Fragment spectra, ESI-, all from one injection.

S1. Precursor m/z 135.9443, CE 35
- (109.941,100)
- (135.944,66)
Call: Reads as inorganic or metal-containing ion. Confidence 0.65. It comes off at 4.0 min.

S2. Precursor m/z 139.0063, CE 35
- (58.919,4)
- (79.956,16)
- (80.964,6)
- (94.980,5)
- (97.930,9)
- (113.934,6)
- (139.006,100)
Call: Reads as inorganic or metal-containing ion. Confidence 0.80. It comes off at 4.1 min.

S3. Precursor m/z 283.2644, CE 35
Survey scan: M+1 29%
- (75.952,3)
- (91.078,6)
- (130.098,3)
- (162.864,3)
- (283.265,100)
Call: Tentative composition C18H35O2-. It comes off at 4.1 min.

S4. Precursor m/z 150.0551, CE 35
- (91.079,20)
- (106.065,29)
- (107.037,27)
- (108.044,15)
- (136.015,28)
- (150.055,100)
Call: C8H8NO2-; most likely C8H9NO2 as [M-H]-. No structure assigned. It comes off at 4.3 min.

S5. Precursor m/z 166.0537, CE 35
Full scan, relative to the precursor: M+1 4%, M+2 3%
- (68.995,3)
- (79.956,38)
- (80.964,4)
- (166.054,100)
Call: Reads as inorganic or metal-containing ion. This scan alone may not settle the call. Confidence 0.78. It comes off at 4.3 min.

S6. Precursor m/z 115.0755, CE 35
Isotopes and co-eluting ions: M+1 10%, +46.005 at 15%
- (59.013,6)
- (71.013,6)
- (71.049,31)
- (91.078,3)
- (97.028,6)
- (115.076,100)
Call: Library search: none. Ranked ion formulas (unconfirmed): C6H11O2- 0.65. Top candidate: [M-H]- of C6H12O2. If C6H11O2-: main product ions: 71.049 C4H7O-, 71.013 C3H3O2-, 59.013 C2H3O2-. Neutral losses: C4H8 to 59.013. It comes off at 4.6 min.

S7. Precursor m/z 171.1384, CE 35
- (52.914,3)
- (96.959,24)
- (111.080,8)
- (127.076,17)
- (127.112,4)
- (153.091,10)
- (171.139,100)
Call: Tentative composition C10H19O2-. The spectrum may be mixed. It comes off at 4.6 min.

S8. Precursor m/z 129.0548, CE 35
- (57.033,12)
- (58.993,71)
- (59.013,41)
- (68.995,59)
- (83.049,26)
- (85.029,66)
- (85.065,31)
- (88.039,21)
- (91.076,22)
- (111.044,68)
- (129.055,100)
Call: Tentative composition C6H9O3-. Confidence 0.77. The spectrum may be mixed. It comes off at 4.6 min.
Peaks:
- 57.033 = C3H5O- (C3H4O2 lost)
- 59.013 = C2H3O2- (C4H6O lost)
- 83.049 = C5H7O- (CH2O2 lost)
- 85.029 = C4H5O2- (C2H4O lost)
- 85.065 = C5H9O- (CO2 lost)
- 111.044 = C6H7O2- (H2O lost)
- 129.055 = C6H9O3- precursor

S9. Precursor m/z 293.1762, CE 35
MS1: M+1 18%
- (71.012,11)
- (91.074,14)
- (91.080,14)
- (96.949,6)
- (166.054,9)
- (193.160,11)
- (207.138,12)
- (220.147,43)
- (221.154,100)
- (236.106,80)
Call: Tentatively CC(C)(C)C1=CC(O)(CCC(=O)O)C=C(C(C)(C)C)C1=O or a related isomer (C17H26O4, [M-H]-). Confidence 0.50. It comes off at 4.6 min.
Peaks:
- 71.012 = C3H3O2-
- 193.160 = C13H21O- (C4H4O3 lost)
- 221.154 = C14H21O2- (C3H4O2 lost)
Chance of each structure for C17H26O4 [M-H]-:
- CC(C)(C)C1=CC(O)(CCC(=O)O)C=C(C(C)(C)C)C1=O 33%
- 2-(3,5-ditert-butyl-4-hydroxyphenoxy)propanoic acid, CC(Oc1cc(C(C)(C)C)c(O)c(C(C)(C)C)c1)C(=O)O 10%
- something else 57%

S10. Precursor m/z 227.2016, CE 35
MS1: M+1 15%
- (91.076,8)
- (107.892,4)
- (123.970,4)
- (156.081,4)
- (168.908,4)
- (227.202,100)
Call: Tentative composition C14H27O2-. It comes off at 4.7 min.

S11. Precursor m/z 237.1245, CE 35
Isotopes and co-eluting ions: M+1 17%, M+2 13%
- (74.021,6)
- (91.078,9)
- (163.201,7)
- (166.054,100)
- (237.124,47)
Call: Tentative composition C12H17N2O3-. It comes off at 4.7 min.

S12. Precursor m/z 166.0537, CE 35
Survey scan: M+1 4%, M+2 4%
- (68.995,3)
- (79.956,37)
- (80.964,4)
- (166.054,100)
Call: Reads as inorganic or metal-containing ion. This scan alone may not settle the call. Confidence 0.78. It comes off at 4.8 min.

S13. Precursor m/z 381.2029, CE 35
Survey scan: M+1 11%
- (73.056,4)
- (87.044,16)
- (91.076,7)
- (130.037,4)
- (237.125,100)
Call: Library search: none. Formula: undetermined. Low-mass fragments fit 91.076 C4H11O2-, 87.044 C4H7O2-. It comes off at 4.8 min.

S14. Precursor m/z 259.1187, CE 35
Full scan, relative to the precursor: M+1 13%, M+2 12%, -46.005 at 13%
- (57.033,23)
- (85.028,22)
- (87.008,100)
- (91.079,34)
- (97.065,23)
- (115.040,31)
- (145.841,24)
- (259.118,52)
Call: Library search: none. Ranked ion formulas (unconfirmed): C12H19O6- 0.89. If C12H19O6-: fragments: 115.040 C5H7O3-, 97.065 C6H9O-, 91.079 C4H11O2-, 87.008 C3H3O3-, 85.028 C4H5O2-, 57.033 C3H5O-. Neutral losses: C6H10O5 to 97.065. It comes off at 4.8 min.

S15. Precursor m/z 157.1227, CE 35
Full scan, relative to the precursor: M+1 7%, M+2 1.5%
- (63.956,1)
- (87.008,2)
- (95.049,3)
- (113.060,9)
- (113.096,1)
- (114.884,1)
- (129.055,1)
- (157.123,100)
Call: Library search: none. Ranked ion formulas (unconfirmed): C9H17O2- 0.54. Top candidate: [M-H]- of C9H18O2. If C9H17O2-: fragment formulas: 113.060 C6H9O2-, 95.049 C6H7O-. It comes off at 4.8 min.

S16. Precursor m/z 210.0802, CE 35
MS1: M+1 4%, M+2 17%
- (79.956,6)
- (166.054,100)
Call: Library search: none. Ranked ion formulas (unconfirmed): C7H16NO4S- 0.67. Top candidate: [M-H]- of C7H17NO4S. It comes off at 4.8 min.

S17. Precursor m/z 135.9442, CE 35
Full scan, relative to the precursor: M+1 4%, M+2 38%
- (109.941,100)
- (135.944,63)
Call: Reads as inorganic or metal-containing ion. Confidence 0.65. It comes off at 4.8 min.

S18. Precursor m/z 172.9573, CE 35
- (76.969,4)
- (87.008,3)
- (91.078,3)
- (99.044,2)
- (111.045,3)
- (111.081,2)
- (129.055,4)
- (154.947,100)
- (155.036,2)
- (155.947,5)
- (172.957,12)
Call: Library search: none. Ranked ion formulas (unconfirmed): C7H3Cl2O- 0.39. Neutral losses: H2O to 154.947. It comes off at 4.9 min.

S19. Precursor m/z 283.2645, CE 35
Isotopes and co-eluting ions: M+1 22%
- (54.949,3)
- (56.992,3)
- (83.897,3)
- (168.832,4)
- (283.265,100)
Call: Tentative composition C18H35O2-. It comes off at 4.9 min.

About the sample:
Source: Mus musculus
Acquired on: Thermo Q Exactive Orbitrap
Material: primary NK cells from spleen
Treatment: IL-2 and IL-15 stimulation
Study: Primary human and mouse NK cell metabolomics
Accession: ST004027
